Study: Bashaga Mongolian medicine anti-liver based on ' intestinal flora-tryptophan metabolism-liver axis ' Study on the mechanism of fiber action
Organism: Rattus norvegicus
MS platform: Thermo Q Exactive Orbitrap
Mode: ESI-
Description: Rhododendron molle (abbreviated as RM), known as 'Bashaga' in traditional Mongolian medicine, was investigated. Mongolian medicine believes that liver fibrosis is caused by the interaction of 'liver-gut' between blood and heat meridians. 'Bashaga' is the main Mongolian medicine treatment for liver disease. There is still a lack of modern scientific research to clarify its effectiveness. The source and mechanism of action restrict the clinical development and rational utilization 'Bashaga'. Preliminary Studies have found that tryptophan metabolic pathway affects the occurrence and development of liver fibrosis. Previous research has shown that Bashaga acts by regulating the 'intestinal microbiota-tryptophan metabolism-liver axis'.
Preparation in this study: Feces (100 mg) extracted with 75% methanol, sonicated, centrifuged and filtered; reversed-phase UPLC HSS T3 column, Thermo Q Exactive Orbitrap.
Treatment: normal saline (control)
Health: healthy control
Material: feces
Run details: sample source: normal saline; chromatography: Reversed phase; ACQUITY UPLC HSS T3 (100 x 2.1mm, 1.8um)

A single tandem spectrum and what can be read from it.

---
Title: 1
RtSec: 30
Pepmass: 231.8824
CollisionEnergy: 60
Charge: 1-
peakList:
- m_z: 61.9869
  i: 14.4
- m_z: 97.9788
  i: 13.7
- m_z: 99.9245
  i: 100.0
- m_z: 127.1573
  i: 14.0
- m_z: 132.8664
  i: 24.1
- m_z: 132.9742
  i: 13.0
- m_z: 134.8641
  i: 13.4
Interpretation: Reads as inorganic or metal-containing ion. This scan alone may not settle the call. (p = 0.78)
